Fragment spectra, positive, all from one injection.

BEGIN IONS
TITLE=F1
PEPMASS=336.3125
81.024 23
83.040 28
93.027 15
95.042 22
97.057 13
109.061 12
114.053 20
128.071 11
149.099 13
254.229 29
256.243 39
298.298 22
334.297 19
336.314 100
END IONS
No formula scored well. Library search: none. Retention time: 250 s.

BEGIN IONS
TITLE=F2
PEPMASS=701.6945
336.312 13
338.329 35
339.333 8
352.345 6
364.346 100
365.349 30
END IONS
Tentative formulas, best first: C46H89N2O2+ (score 0.11, explains 39%). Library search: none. Retention time: 266 s.

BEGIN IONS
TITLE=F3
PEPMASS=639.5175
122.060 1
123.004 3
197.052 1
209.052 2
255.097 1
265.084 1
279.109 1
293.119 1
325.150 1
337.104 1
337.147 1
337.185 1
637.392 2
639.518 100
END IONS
Small ions: 122.060 C7H8NO+. No formula scored well. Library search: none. Retention time: 376 s.

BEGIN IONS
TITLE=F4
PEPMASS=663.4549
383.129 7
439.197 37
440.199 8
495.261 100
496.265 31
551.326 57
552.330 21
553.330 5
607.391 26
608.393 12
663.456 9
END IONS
Composition C42H64O4P+; not identified further. A better scan would help confirm this. Retention time: 400 s.

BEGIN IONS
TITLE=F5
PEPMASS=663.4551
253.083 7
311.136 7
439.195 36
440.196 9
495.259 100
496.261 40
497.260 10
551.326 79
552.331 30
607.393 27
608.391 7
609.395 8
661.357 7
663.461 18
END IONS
Composition C42H64O4P+; not identified further. A better scan would help confirm this. Much of the strong signal is not assigned to this ion. Retention time: 438 s.

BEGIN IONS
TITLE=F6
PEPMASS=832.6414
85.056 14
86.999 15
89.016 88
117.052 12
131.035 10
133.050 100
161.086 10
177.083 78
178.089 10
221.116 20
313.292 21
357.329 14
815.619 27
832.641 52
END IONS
Small ions: 133.050 C5H9O4+. No formula scored well. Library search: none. Retention time: 250 s.

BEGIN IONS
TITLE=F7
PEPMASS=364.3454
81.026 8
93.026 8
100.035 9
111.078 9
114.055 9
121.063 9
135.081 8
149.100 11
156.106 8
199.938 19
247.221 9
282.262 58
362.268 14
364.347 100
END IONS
Small ions: 135.081 C9H11O+, 114.055 C5H8NO2+. No formula scored well. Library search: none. Retention time: 269 s.

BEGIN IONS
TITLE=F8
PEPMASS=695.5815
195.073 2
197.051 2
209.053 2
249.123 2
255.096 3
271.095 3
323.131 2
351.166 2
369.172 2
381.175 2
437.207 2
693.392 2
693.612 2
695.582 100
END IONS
Reads as inorganic or metal-containing ion. A better scan would help confirm this. Confidence 0.68. Retention time: 500 s.

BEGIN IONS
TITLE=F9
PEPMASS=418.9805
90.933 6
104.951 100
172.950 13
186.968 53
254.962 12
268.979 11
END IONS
Reads as inorganic or metal-containing ion. Confidence 0.80. Retention time: 525 s.

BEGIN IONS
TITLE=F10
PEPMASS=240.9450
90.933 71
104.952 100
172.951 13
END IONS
Reads as inorganic or metal-containing ion. Confidence 0.80. Retention time: 526 s.

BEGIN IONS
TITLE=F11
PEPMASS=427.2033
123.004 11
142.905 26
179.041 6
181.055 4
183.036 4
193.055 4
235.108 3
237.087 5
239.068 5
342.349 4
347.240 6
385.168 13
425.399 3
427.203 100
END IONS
No formula scored well. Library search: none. Retention time: 349 s.

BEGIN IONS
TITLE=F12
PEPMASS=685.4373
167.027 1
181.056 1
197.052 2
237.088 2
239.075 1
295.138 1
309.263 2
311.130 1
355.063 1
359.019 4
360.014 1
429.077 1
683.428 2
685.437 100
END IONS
Composition C42H63NaO4P+; not identified further. This ion alone may not settle the call. Retention time: 435 s.

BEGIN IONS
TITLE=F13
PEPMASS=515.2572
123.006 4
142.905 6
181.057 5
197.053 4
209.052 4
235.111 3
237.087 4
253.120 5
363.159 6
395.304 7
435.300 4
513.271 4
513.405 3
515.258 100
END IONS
Precursor loses SO3 to 435.300. No formula scored well. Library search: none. Retention time: 359 s.

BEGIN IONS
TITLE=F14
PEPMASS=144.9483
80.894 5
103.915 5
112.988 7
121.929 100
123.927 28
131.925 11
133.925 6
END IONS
Reads as inorganic or metal-containing ion. Confidence 0.80. Retention time: 513 s.

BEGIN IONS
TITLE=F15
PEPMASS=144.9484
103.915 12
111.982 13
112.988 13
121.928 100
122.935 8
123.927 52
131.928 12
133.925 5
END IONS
Reads as inorganic or metal-containing ion. Confidence 0.80. Retention time: 475 s.

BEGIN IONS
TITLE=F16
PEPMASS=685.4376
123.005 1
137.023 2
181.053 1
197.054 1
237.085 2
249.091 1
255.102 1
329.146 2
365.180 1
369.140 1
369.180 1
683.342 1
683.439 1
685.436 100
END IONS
Composition C42H63NaO4P+; not identified further. This ion alone may not settle the call. Retention time: 475 s.

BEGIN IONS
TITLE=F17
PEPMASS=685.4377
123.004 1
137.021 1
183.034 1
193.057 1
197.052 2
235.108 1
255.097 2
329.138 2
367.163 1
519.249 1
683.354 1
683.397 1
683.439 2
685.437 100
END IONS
Composition C42H63NaO4P+; not identified further. This ion alone may not settle the call. Retention time: 505 s.

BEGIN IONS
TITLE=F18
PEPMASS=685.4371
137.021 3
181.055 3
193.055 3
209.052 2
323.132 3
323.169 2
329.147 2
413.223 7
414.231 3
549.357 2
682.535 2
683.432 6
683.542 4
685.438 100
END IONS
Composition C42H63NaO4P+; not identified further. This ion alone may not settle the call. Retention time: 373 s.

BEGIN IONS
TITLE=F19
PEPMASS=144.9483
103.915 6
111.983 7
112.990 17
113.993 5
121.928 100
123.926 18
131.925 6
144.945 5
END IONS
Reads as inorganic or metal-containing ion. Confidence 0.80. Retention time: 297 s.

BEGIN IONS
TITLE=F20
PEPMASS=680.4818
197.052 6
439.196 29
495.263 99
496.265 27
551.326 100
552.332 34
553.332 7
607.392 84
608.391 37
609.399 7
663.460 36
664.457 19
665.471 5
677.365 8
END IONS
Ion formula probably C42H67NO4P+. This ion alone may not settle the call. Retention time: 401 s.

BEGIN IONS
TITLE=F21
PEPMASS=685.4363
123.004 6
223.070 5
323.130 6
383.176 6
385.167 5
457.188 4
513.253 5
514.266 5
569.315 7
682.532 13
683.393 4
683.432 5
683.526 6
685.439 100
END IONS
Composition C42H63NaO4P+; not identified further. This ion alone may not settle the call. Retention time: 336 s.

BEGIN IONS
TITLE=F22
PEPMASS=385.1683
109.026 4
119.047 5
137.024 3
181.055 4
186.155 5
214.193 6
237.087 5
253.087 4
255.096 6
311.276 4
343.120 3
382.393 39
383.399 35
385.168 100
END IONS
No formula scored well. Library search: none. Retention time: 330 s.

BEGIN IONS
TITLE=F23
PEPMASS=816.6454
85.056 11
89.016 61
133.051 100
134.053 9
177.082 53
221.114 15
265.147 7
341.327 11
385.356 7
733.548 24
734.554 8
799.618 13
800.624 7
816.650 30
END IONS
Precursor loses NH3 to 799.618. Small ions: 133.051 C6H5N4+. No formula scored well. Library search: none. Retention time: 271 s.

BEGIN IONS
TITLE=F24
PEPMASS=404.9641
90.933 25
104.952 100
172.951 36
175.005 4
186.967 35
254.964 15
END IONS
Reads as inorganic or metal-containing ion. Confidence 0.80. Retention time: 532 s.

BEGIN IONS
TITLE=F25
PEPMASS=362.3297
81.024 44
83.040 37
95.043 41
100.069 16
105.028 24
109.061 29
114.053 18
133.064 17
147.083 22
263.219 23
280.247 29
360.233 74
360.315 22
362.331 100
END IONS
No formula scored well. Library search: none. Retention time: 253 s.

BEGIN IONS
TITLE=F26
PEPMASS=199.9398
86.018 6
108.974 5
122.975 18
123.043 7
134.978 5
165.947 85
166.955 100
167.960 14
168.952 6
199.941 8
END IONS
Reads as inorganic or metal-containing ion. Confidence 0.80. Retention time: 286 s.

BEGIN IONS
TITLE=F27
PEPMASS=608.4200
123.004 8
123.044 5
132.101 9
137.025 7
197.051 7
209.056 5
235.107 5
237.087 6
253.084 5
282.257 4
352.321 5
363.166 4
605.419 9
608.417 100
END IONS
Small ions: 123.044 C7H7O2+. No formula scored well. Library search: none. Retention time: 348 s.

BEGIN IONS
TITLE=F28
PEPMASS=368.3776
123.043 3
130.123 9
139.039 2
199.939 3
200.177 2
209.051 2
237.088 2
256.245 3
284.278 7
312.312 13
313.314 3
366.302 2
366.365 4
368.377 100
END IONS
Small ions: 139.039 C7H7O3+, 130.123 C7H16NO+. No formula scored well. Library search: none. Retention time: 310 s.

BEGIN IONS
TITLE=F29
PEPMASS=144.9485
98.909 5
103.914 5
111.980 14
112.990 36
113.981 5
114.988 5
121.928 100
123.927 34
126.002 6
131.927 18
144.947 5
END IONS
Reads as inorganic or metal-containing ion. Confidence 0.80. Retention time: 322 s.

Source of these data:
Source: Pseudo-nitzschia multistriata
MS platform: impact HD
This injection: material: culture supernatant (exometabolome); extract: methanol; C18 solid phase extraction
Data set: Pseudo-nitzschia multistriata
Keywords: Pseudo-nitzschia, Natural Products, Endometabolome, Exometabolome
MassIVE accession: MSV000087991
